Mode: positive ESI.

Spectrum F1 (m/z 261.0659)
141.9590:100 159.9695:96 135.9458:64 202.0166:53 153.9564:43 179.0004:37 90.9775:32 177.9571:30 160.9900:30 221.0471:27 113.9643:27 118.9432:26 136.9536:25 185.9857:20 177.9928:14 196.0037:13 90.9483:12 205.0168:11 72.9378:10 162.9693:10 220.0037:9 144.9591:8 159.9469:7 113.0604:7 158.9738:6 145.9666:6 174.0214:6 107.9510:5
Probably not a sample metabolite as such: iron adduct ion, FeC9H19NO4+. Retention 19.8 min. Collision energy 30.

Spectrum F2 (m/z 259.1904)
129.0551:100[C6H9O3+] 174.9855:66 147.0656:62[C6H11O4+] 101.0604:61[C5H9O2+] 111.0447:56[C6H7O2+] 57.0708:21[C4H9+] 217.0329:20 171.1025:17[C9H15O3+ (loss of C5H12O)] 139.9632:12 185.1174:11[C10H17O3+ (loss of C4H10O)] 163.1490:9[C12H19+ (loss of C2H8O4)] 113.0602:8[C6H9O2+] 167.0730:8 204.2408:7 200.0221:7 157.9745:7 95.0862:7[C7H11+] 127.1123:7[C8H15O+] 55.0552:6[C4H7+] 156.9754:6 130.0586:6 81.0707:5[C6H9+] 109.1020:5[C8H13+] 69.0707:5[C5H9+]
Tentatively dibutyladipate, CCCCOC(=O)CCCCC(=O)OCCCC (C14H26O4, [M+H]+). Retention 19.7 min. Collision energy 30.
Structure candidates for C14H26O4 [M+H]+, most likely first: dibutyladipate, CCCCOC(=O)CCCCC(=O)OCCCC 0.54 | Diisobutyl adipate, CC(C)COC(=O)CCCCC(=O)OCC(C)C 0.19 | other 0.27

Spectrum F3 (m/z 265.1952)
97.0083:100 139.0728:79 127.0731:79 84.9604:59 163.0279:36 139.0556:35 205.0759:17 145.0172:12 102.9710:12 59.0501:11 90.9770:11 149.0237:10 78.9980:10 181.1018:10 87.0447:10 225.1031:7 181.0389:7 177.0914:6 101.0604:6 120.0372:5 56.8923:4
No confident formula. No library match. Retention 20.2 min. Collision energy 30.

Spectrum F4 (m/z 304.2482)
111.1174:100[C8H15+] 69.0707:29[C5H9+] 112.1208:8 199.1697:7[C12H23O2+]
Likely 2,2,4-Trimethyl-1,3-pentadienol diisobutyrate, CC(C)C(=O)OCC(C)(C)C(OC(=O)C(C)C)C(C)C (C16H30O4, [M+NH4]+). Likely class: Carboxylic acids and derivatives. Retention 20.4 min. Collision energy 30.
Structure candidates for C16H30O4 [M+NH4]+, most likely first: 2,2,4-Trimethyl-1,3-pentadienol diisobutyrate, CC(C)C(=O)OCC(C)(C)C(OC(=O)C(C)C)C(C)C 0.87 | (3-butanoyloxy-2,2,4-trimethylpentyl) butanoate, CCCC(=O)OCC(C)(C)C(OC(=O)CCC)C(C)C 0.04 | other 0.09

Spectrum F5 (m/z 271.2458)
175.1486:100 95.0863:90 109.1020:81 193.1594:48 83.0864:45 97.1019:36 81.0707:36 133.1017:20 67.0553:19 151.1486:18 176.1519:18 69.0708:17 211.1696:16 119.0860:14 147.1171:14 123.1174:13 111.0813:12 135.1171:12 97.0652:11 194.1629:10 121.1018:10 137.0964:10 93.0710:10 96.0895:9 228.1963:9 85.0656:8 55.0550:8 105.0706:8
No confident formula. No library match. The spectrum may be mixed. Retention 19.7 min. Collision energy 30.

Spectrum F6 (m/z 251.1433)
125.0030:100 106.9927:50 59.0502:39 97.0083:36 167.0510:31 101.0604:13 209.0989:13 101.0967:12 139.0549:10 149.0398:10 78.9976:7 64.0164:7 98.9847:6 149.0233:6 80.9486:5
No confident formula. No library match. The spectrum may be mixed. Retention 20.5 min. Collision energy 30.

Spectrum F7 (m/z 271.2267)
175.1486:100[C13H19+ (loss of C3H12O3)] 95.0863:87[C7H11+] 109.1020:77[C8H13+] 83.0864:47[C6H11+] 193.1593:47[C13H21O+ (loss of C3H10O2)] 81.0707:39[C6H9+] 97.1019:30[C7H13+] 69.0707:22[C5H9+] 67.0551:21[C5H7+] 151.1489:19[C11H19+] 176.1522:16 133.1017:16[C10H13+] 211.1696:14[C13H23O2+ (loss of C3H8O)] 55.0550:14[C4H7+] 119.0860:14[C9H11+] 137.0966:14[C9H13O+] 147.1167:13[C11H15+] 111.0812:11[C7H11O+] 97.0654:11[C6H9O+] 93.0704:11[C7H9+] 106.0659:11 149.1327:10[C11H17+] 96.0897:9 107.0857:9[C8H11+] 85.0656:9[C5H9O+] 123.0811:8[C8H11O+] 111.1175:8[C8H15+] 123.1170:8[C9H15+]
C16H31O3+; most likely C16H30O3 as [M+H]+. No structure assigned. Retention 20.7 min. Collision energy 30.

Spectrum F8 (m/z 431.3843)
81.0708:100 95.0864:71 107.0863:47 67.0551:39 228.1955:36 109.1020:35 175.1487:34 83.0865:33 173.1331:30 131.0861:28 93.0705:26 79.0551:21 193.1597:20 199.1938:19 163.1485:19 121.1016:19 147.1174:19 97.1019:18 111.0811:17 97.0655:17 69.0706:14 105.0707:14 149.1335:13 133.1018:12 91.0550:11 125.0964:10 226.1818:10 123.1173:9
No confident formula. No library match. Retention 19.7 min. Collision energy 30.

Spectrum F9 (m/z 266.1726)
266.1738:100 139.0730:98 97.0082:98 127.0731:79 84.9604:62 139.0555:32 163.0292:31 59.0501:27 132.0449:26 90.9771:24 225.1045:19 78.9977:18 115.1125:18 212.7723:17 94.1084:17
Ion formula C13H25NNaO3+; adduct and structure open. This ion alone may not settle the call. The spectrum may be mixed. Retention 20.8 min. Collision energy 30.

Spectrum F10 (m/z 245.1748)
163.1486:100[C12H19+ (loss of CH6O4)] 83.0864:80[C6H11+] 181.1593:74[C12H21O+ (loss of CH2O2 + H2O)] 97.1019:72[C7H13+] 81.0707:65[C6H9+] 107.0863:40[C8H11+] 95.0863:40[C7H11+] 69.0708:39[C5H9+] 121.1018:35[C9H13+] 84.9606:29 245.1751:29[C13H25O4+ (precursor)] 164.1519:24 182.1625:23 67.0552:22[C5H7+] 55.0552:20[C4H7+] 93.0707:19[C7H9+] 97.0655:18[C6H9O+] 111.0812:16[C7H11O+] 71.0865:14[C5H11+] 57.0708:13[C4H9+] 79.0550:12[C6H7+] 111.1176:12[C8H15+] 131.0859:11[C10H11+] 109.1018:11[C8H13+] 98.1051:10 114.0920:10 122.1052:9 84.0896:9
Tentatively Brassylic acid, O=C(O)CCCCCCCCCCCC(=O)O or a related isomer (C13H24O4, [M+H]+). The spectrum may be mixed. Retention 20.8 min. Collision energy 30.
Structure candidates for C13H24O4 [M+H]+, most likely first: Brassylic acid, O=C(O)CCCCCCCCCCCC(=O)O 0.47 | other 0.53

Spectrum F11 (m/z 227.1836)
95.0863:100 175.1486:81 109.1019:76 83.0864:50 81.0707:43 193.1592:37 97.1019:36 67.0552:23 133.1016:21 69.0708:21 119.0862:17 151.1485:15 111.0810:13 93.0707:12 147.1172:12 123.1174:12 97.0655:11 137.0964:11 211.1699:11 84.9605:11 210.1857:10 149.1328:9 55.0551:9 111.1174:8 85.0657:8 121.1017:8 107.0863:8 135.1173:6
Tentative composition C13H24NO2+. The selected precursor is its M+1 isotope peak. The spectrum may be mixed. Retention 20.8 min. Collision energy 30.

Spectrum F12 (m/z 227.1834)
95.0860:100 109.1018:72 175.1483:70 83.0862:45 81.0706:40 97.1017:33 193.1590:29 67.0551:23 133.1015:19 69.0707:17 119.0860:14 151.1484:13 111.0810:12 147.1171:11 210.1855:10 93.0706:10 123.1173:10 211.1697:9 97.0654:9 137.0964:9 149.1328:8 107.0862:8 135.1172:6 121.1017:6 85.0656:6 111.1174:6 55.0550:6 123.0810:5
Tentative composition C13H24NO2+. The selected precursor is its M+1 isotope peak. The spectrum may be mixed. Retention 19.7 min. Collision energy 30.

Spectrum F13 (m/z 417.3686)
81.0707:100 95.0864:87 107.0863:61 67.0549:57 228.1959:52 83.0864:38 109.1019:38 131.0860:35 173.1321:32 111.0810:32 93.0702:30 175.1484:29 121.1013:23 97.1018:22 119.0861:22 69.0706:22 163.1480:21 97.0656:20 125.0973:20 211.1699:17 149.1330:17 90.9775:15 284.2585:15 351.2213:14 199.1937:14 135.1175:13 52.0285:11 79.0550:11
No confident formula. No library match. Retention 19.6 min. Collision energy 30.

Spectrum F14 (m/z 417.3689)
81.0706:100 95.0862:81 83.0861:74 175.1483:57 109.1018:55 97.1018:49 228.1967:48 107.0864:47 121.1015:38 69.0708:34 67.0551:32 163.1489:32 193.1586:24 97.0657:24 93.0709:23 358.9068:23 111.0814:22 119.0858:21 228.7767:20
No confident formula. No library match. Retention 20.8 min. Collision energy 30.

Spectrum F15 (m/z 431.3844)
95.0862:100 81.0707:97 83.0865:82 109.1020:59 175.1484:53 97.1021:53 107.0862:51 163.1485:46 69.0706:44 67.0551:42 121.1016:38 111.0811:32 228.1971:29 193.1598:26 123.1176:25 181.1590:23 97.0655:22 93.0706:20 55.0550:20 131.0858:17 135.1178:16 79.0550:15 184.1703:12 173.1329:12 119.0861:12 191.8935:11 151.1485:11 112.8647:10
No confident formula. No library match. Retention 20.7 min. Collision energy 30.

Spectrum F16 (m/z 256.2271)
95.0862:100[C7H11+] 97.1018:80[C7H13+] 69.0708:68[C5H9+] 81.0707:66[C6H9+] 83.0863:60[C6H11+] 109.1019:56[C8H13+] 121.1018:48[C9H13+] 203.1797:47[C15H23+ (loss of 2 H2O + NH3)] 67.0551:38[C5H7+] 111.1174:37[C8H15+] 123.1173:36[C9H15+] 139.1119:29[C9H15O+] 221.1895:25 133.1018:23[C10H13+] 137.1326:22[C10H17+] 113.9639:22 135.1170:20[C10H15+] 107.0864:20[C8H11+] 147.1171:20 128.9514:15 55.0551:15[C4H7+] 119.0860:14[C9H11+] 161.1329:14[C12H17+ (loss of C3H13NO2)] 151.1117:14 137.0965:12[C9H13O+] 125.0965:11[C8H13O+] 93.0705:11[C7H9+] 146.9617:10
C15H30NO2+; most likely C15H26O2 as [M+NH4]+. No structure assigned. Retention 20.4 min. Collision energy 30.

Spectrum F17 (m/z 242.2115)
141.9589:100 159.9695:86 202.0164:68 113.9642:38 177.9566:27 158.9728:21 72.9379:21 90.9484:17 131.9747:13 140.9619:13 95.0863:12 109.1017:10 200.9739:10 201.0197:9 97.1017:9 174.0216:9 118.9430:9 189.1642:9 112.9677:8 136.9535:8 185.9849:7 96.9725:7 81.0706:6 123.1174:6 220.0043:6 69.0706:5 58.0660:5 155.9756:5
Tentative composition C14H28NO2+. Some main peaks are unassigned, so the spectrum may be mixed. Retention 20.6 min. Collision energy 30.

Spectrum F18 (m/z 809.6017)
295.0844:100[C13H16N2O4P+] 325.1796:93 96.9927:93[C4HO3+] 700.8877:92
Tentatively the lipid PS 36:0 (C42H82NO10P, [M+NH4]+). Retention 19.7 min. Collision energy 30.

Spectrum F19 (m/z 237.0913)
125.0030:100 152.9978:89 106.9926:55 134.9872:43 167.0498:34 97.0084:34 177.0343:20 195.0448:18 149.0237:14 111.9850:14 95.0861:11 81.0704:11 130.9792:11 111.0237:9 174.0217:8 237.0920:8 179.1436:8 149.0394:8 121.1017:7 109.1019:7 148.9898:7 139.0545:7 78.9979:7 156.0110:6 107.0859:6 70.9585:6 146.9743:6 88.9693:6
No confident formula. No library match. The spectrum may be mixed. Retention 20.4 min. Collision energy 30.

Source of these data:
Species named by the depositors: Reticulitermes speratus
Mass spectrometer: Q Exactive
Run details: isolate: SQMC_MT552; tissue: Secondary queen midgut content; organism: Reticulitermes speratus
